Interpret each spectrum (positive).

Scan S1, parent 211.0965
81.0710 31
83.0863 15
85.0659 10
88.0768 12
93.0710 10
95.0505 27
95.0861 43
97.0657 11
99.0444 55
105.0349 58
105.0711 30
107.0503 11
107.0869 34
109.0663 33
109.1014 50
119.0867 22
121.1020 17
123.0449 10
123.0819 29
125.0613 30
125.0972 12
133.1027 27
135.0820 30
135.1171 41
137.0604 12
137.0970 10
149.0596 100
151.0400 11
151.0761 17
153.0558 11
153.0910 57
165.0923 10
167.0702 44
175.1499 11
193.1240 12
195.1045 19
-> Likely formula C11H14O4 ([M+H]+, ion C11H15O4+). This scan alone may not settle the call. It comes off at 0.5 min.
Peak formulas, by exact mass: 81.0710 C6H9+; 83.0863 C6H11+; 95.0861 C7H11+; 97.0657 C6H9O+; 99.0444 C5H7O2+; 109.1014 C8H13+; 123.0449 C7H7O2+ loss of C4H8O2; 137.0604 C8H9O2+ loss of C3H6O2; 137.0970 C9H13O+ loss of C2H2O3; 149.0596 C9H9O2+ loss of C2H6O2; 151.0400 C8H7O3+ loss of C3H8O; 151.0761 C9H11O2+ loss of C2H4O2; 153.0558 C8H9O3+ loss of C3H6O; 167.0702 C9H11O3+ loss of C2H4O
Ranked candidates for C11H14O4 [M+H]+: 2-(2-Hydroxyethoxy)ethyl benzoate, O=C(OCCOCCO)c1ccccc1, p=0.12; other, p=0.88

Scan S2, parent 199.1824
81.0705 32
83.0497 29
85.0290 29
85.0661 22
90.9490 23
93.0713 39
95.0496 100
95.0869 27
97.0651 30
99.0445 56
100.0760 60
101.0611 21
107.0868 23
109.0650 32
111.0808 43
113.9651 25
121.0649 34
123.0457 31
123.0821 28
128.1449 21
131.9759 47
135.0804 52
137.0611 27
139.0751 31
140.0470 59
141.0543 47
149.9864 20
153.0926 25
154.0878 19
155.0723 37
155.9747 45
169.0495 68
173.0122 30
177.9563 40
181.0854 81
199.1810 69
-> Likely inorganic or metal-containing ion. This scan alone may not settle the call. It comes off at 0.5 min.

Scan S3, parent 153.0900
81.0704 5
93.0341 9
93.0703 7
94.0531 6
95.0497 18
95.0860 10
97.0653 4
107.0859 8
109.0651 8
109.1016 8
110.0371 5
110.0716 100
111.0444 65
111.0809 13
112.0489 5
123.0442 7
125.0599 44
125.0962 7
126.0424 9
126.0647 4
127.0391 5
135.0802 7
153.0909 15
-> Tentative composition C9H13O2+. This scan alone may not settle the call. It comes off at 0.4 min.
Peak formulas, by exact mass: 81.0704 C6H9+ loss of C3H4O2; 93.0341 C6H5O+ loss of C3H8O; 93.0703 C7H9+ loss of C2H4O2; 95.0497 C6H7O+ loss of C3H6O; 95.0860 C7H11+ loss of C2H2O2; 97.0653 C6H9O+ loss of C3H4O; 107.0859 C8H11+ loss of CH2O2; 109.0651 C7H9O+ loss of C2H4O; 109.1016 C8H13+ loss of CO2; 111.0444 C6H7O2+ loss of C3H6; 111.0809 C7H11O+ loss of C2H2O; 123.0442 C7H7O2+ loss of C2H6; 125.0599 C7H9O2+ loss of C2H4
Ranked candidates for C9H12O2 [M+H]+: 3,5-Dimethoxytoluene, COc1cc(C)cc(OC)c1, p=0.10; Trimethylhydroquinone, Cc1cc(O)c(C)c(C)c1O, p=0.04; 4-methyl-2-propylcyclopent-4-ene-1,3-dione, CCCC1C(=O)C=C(C)C1=O, p=0.04; 1-(5-methoxycyclohexa-1,4-dien-1-yl)ethanone, COC1=CCC=C(C(C)=O)C1, p=0.03; other, p=0.79

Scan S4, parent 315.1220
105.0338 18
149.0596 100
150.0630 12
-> [M+H]+ of C18H18O5; probably Diethylene glycol dibenzoate, O=C(OCCOCCOC(=O)c1ccccc1)c1ccccc1 or a near isomer. It comes off at 0.5 min.
Peak formulas, by exact mass: 105.0338 C7H5O+; 149.0596 C9H9O2+
Ranked candidates for C18H18O5 [M+H]+: Diethylene glycol dibenzoate, O=C(OCCOCCOC(=O)c1ccccc1)c1ccccc1, p=0.42; other, p=0.58

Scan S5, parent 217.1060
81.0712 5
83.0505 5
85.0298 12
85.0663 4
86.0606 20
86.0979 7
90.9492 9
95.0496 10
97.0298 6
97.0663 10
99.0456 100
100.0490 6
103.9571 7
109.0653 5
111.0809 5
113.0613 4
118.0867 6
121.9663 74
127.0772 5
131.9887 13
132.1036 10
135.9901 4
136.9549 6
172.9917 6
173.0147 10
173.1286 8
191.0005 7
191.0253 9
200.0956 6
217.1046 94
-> By mass alone: 111.0809 C7H11O+, 109.0653 C7H9O+, 95.0496 C6H7O+, 86.0606 C4H8NO+. No confident formula. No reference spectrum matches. It comes off at 0.5 min.

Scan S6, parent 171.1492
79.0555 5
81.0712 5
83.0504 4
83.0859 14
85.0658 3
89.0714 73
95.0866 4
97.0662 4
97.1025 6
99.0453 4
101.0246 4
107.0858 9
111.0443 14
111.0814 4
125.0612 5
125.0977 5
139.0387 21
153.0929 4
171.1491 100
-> Likely formula C9H18N2O ([M+H]+, ion C9H19N2O+). It comes off at 0.5 min.
Peak formulas, by exact mass: 83.0859 C6H11+ loss of C3H8N2O; 85.0658 C5H9O+ loss of C4H10N2; 89.0714 C3H9N2O+ loss of C6H10; 107.0858 C8H11+ loss of CH8N2O; 111.0814 C7H11O+ loss of C2H8N2; 171.1491 precursor
Ranked candidates for C9H18N2O [M+H]+: 3-Cyclohexyl-1,1-dimethylurea, CN(C)C(=O)NC1CCCCC1, p=0.25; 1-Cyclohexyl-3-ethylurea, CCNC(=O)NC1CCCCC1, p=0.05; other, p=0.70

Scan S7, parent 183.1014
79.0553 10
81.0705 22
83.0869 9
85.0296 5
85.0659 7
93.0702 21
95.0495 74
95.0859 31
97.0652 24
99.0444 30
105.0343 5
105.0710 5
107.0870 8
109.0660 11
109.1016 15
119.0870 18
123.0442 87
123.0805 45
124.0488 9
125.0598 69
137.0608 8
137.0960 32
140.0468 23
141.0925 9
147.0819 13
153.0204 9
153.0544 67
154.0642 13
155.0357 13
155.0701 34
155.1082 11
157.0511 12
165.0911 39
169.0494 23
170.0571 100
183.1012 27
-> Likely formula C10H14O3 ([M+H]+, ion C10H15O3+). It comes off at 0.5 min.
Peak formulas, by exact mass: 81.0705 C6H9+; 93.0702 C7H9+ loss of C3H6O3; 95.0495 C6H7O+ loss of C4H8O2; 95.0859 C7H11+ loss of C3H4O3; 97.0652 C6H9O+ loss of C4H6O2; 99.0444 C5H7O2+ loss of C5H8O; 105.0343 C7H5O+ loss of C3H10O2; 109.1016 C8H13+ loss of C2H2O3; 123.0442 C7H7O2+ loss of C3H8O; 125.0598 C7H9O2+ loss of C3H6O; 137.0608 C8H9O2+ loss of C2H6O; 137.0960 C9H13O+ loss of CH2O2; 140.0468 C7H8O3+•; 153.0544 C8H9O3+ loss of C2H6; 155.0701 C8H11O3+ loss of C2H4; 165.0911 C10H13O2+ loss of H2O; 183.1012 precursor

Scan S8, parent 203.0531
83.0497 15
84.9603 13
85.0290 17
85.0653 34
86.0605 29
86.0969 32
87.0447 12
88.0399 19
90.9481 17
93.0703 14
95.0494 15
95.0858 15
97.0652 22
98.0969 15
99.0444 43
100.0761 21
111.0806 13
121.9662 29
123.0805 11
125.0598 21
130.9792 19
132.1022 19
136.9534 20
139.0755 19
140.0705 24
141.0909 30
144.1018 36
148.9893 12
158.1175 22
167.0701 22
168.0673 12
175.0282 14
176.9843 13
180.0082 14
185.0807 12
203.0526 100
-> By mass alone: 87.0447 C4H7O2+. No confident formula. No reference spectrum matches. It comes off at 0.5 min.

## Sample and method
Source given for the study: drinking fountain
MS platform: Q Exactive
Preparation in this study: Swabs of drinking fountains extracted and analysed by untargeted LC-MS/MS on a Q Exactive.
Setting: public drinking fountain
Material: drinking fountain swab
Data set: Wide MS Course Human Habitat Group 5
Repository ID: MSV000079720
